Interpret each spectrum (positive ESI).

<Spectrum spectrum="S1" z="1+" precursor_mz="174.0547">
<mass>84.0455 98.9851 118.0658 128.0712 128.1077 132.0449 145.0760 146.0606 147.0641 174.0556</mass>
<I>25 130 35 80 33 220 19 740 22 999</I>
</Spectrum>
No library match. No confident formula. It comes off at 6.9 min.

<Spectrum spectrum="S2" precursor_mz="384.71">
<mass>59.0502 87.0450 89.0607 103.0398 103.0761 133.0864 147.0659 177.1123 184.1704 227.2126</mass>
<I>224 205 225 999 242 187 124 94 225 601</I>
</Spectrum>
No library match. No confident formula. Low-mass fragments fit 147.0659 C6H11O4+, 133.0864 C6H13O3+, 103.0761 C5H11O2+, 103.0398 C4H7O3+, 89.0607 C4H9O2+, 87.0450 C4H7O2+. It comes off at 7.1 min.

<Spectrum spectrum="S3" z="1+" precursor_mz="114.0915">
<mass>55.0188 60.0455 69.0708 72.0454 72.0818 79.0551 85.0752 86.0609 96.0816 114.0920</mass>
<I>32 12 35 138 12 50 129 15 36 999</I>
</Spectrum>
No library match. No confident formula. Low-mass fragments fit 96.0816 C6H10N+, 86.0609 C4H8NO+, 72.0818 C4H10N+, 72.0454 C3H6NO+, 69.0708 C5H9+, 55.0188 C3H3O+. It comes off at 7.7 min.

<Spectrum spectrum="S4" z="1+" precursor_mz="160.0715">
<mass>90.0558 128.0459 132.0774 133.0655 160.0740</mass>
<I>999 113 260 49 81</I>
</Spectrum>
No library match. No confident formula. Low-mass fragments fit 90.0558 C3H8NO2+. It comes off at 3.7 min.

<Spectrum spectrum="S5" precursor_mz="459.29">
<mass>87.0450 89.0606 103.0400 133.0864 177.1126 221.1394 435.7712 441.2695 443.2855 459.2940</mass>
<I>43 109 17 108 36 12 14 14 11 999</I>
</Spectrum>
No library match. No confident formula. Low-mass fragments fit 133.0864 C6H13O3+, 103.0400 C4H7O3+, 89.0606 C4H9O2+, 87.0450 C4H7O2+. It comes off at 1.5 min.

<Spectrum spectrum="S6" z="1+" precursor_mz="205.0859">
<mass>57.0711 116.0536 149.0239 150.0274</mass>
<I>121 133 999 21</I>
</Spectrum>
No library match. No confident formula. It comes off at 1.1 min.

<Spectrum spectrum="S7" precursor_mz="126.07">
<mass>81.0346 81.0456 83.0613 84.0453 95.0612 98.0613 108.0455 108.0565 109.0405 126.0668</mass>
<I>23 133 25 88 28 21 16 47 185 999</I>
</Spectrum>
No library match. No confident formula. It comes off at 3.0 min.

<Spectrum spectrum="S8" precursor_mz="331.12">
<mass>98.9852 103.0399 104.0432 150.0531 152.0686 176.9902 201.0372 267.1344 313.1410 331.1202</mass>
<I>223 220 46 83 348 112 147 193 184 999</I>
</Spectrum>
Likely formula C12H21NO8 ([M+Na]+, ion C12H21NNaO8+). What was isolated is the M+1 isotope of that ion. Estimated probability 0.75. It comes off at 10.0 min.

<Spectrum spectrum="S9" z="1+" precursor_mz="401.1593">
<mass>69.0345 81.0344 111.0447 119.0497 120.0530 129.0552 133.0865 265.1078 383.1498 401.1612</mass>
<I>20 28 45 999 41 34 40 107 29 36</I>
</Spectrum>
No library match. No confident formula. It comes off at 1.4 min.

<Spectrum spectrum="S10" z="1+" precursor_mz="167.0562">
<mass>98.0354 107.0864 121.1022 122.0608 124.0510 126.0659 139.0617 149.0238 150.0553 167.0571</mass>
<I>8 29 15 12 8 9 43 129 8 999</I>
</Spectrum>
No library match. No confident formula. Low-mass fragments fit 124.0510 C5H6N3O+, 98.0354 C3H4N3O+. It comes off at 5.4 min.

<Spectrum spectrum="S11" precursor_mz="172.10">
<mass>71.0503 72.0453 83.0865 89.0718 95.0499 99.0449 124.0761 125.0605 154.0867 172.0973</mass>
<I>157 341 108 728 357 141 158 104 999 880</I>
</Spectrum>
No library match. No confident formula. It comes off at 5.6 min.

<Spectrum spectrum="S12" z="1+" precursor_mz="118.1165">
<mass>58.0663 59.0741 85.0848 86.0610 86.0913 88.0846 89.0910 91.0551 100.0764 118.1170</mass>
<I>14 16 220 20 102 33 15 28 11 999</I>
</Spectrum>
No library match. No confident formula. It comes off at 6.5 min.

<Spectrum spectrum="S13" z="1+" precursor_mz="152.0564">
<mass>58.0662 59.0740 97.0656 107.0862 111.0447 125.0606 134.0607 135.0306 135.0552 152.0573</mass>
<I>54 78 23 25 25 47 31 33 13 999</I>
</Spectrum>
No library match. No confident formula. Low-mass fragments fit 135.0306 C5H3N4O+. It comes off at 5.6 min.

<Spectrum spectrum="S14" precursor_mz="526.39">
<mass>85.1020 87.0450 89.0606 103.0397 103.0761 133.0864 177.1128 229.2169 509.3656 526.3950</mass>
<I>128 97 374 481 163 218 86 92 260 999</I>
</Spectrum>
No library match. No confident formula. Low-mass fragments fit 133.0864 C6H13O3+, 103.0761 C5H11O2+, 103.0397 C4H7O3+, 89.0606 C4H9O2+, 87.0450 C4H7O2+, 85.1020 C6H13+. It comes off at 1.4 min.

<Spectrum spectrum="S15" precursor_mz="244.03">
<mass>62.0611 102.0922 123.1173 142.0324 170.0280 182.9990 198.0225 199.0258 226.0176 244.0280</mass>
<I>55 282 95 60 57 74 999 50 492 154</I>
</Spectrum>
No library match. No confident formula. It comes off at 6.4 min.

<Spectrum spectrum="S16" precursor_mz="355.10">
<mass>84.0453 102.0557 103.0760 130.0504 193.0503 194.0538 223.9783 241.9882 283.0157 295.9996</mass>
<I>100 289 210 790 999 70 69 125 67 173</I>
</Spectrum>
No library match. No confident formula. Low-mass fragments fit 130.0504 C5H8NO3+, 103.0760 C5H11O2+, 102.0557 C4H8NO2+, 84.0453 C4H6NO+. It comes off at 5.5 min.

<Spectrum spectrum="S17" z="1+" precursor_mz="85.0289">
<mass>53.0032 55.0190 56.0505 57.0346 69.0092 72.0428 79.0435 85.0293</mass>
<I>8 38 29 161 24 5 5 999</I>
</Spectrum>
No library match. No confident formula. Low-mass fragments fit 69.0092 C2HN2O+. It comes off at 5.9 min.

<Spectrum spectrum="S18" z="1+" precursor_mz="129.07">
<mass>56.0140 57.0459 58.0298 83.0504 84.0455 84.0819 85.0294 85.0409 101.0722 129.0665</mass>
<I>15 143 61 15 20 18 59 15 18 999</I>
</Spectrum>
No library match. No confident formula. It comes off at 2.8 min.

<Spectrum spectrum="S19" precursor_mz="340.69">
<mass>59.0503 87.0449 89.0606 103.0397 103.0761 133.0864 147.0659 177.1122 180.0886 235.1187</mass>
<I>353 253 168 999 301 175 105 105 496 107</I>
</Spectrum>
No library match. No confident formula. Low-mass fragments fit 133.0864 C6H13O3+, 103.0761 C5H11O2+, 103.0397 C4H7O3+, 89.0606 C4H9O2+, 87.0449 C4H7O2+. It comes off at 7.3 min.

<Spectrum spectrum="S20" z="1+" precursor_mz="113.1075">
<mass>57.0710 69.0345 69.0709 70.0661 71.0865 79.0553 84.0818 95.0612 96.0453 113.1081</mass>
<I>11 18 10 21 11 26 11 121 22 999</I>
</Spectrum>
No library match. No confident formula. Low-mass fragments fit 84.0818 C5H10N+, 71.0865 C5H11+, 70.0661 C4H8N+, 69.0709 C5H9+. It comes off at 8.3 min.

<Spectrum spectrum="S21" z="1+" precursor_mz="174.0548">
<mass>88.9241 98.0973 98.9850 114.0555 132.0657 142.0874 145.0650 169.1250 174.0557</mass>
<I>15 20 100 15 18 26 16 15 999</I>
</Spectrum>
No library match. No confident formula. It comes off at 4.6 min.

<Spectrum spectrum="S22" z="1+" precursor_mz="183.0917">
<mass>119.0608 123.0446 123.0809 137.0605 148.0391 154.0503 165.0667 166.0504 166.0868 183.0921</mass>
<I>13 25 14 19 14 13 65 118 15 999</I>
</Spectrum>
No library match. No confident formula. Low-mass fragments fit 119.0608 C7H7N2+. It comes off at 2.5 min.

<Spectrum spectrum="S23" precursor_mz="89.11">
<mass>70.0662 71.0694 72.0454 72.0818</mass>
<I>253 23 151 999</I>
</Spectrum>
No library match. No confident formula. Low-mass fragments fit 72.0818 C4H10N+. It comes off at 7.5 min.

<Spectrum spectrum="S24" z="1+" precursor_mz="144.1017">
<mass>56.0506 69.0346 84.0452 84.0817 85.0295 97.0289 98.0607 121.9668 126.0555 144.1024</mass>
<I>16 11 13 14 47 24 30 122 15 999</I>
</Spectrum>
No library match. No confident formula. Low-mass fragments fit 98.0607 C5H8NO+, 85.0295 C4H5O2+, 84.0817 C5H10N+, 84.0452 C4H6NO+, 69.0346 C4H5O+. It comes off at 5.8 min.

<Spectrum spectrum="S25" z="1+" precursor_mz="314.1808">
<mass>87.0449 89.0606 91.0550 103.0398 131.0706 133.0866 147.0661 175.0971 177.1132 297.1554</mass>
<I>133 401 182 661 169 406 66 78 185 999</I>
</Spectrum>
Likely magnesium adduct ion: MgC12H26N4O4+. Estimated probability 0.51. It comes off at 4.0 min.

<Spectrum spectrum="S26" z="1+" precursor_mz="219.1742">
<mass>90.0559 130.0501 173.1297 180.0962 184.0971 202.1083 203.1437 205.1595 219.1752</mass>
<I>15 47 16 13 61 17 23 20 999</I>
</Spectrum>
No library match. No confident formula. It comes off at 7.8 min.

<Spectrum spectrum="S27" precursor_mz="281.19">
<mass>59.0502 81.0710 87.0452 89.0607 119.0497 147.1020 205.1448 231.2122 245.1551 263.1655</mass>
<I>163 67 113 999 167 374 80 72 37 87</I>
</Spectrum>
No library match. No confident formula. Low-mass fragments fit 89.0607 C4H9O2+, 81.0710 C6H9+. It comes off at 1.5 min.

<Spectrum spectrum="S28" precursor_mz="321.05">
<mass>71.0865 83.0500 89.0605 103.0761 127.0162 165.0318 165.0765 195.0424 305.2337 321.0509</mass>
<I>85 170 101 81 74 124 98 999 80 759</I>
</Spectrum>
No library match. No confident formula. Low-mass fragments fit 103.0761 C5H11O2+, 89.0605 C4H9O2+, 83.0500 C5H7O+, 71.0865 C5H11+. It comes off at 1.5 min.

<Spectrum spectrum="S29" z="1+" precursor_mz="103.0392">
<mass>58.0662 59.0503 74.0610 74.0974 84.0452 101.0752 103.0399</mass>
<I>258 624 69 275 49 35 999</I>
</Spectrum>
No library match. No confident formula. It comes off at 10.6 min.

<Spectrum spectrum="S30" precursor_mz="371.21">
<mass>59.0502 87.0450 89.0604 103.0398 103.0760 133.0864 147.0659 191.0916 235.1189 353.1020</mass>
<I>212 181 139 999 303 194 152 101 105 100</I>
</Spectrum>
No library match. No confident formula. Low-mass fragments fit 133.0864 C6H13O3+, 103.0760 C5H11O2+, 103.0398 C4H7O3+, 89.0604 C4H9O2+, 87.0450 C4H7O2+. It comes off at 7.0 min.

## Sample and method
Source: Cellulomonas_sp
Acquired on: Q Exactive
Preparation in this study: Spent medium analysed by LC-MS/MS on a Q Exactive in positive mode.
Strain: URHD0024
Method: Q Exactive, positive mode, LC-MS/MS
Material: spent medium
Treatment: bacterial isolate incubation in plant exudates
Title: Avena isolates exudates uptake
